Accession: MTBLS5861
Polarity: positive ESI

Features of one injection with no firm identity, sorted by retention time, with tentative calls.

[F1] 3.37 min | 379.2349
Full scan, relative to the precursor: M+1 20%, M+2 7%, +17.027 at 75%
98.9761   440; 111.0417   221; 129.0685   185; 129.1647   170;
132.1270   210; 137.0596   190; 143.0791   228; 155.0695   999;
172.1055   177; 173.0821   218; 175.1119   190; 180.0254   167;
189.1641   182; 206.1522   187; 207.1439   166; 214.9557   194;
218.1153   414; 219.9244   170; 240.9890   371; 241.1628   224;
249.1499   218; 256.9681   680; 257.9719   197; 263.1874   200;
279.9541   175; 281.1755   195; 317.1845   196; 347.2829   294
Ion formula C18H35O8+; adduct and structure open. Another ion of the same compound would help confirm this.

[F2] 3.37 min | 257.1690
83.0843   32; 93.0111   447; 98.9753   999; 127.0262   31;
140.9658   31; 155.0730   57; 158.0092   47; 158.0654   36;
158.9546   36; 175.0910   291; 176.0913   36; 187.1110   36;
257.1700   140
Ion formula probably C13H25N2OS+. This scan alone may not settle the call. Much of the strong signal is not assigned to this ion. The spectrum may be mixed.

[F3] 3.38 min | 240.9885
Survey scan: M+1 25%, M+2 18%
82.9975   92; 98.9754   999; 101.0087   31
Likely inorganic or metal-containing ion.

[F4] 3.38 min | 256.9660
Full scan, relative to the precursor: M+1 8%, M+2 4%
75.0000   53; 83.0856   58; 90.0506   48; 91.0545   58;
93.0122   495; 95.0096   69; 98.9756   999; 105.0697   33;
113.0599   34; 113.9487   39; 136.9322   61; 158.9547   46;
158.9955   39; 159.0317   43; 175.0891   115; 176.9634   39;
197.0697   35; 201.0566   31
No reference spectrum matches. No formula scored well.

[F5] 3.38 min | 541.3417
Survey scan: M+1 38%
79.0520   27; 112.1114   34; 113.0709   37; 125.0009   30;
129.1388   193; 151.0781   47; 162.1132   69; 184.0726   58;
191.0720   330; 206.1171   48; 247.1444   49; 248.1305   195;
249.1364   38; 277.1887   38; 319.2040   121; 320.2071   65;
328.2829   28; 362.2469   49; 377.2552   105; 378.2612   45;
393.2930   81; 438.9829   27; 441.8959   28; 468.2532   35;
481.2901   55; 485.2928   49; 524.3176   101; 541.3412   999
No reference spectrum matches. Formula candidates: C27H49N4O5S+ (score 0.12, explains 100%). Small ions: 129.1388 C7H17N2+, 113.0709 C5H9N2O+, 112.1114 C7H14N+.

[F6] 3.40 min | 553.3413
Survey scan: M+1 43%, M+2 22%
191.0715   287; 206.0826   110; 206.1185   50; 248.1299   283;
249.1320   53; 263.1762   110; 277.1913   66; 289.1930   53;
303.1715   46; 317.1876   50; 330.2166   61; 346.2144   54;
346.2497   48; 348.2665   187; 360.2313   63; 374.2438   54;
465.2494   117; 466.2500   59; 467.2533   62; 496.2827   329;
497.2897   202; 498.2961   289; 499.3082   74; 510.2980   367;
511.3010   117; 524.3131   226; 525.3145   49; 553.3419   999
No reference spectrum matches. No formula scored well. Precursor loses 3 H2O to 499.3082.

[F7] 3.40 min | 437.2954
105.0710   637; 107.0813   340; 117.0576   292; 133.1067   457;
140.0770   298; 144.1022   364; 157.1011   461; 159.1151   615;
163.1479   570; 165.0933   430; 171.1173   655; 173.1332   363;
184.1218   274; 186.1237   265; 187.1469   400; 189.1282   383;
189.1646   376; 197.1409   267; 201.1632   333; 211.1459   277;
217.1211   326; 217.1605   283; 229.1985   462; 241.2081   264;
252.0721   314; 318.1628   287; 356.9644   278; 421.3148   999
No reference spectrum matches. No formula scored well. Small ions: 173.1332 C13H17+, 171.1173 C13H15+, 157.1011 C12H13+, 107.0813 C3H11N2O2+, 105.0710 C8H9+.

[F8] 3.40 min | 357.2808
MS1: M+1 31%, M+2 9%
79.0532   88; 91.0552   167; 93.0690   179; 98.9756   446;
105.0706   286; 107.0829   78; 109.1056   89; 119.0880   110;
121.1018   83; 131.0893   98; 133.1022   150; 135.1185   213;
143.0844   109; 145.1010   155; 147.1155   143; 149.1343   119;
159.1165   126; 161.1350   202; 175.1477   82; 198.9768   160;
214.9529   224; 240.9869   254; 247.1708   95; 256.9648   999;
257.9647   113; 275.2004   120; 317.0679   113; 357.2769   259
Ion formula probably C24H37O2+. Much of the strong signal is not assigned to this ion.
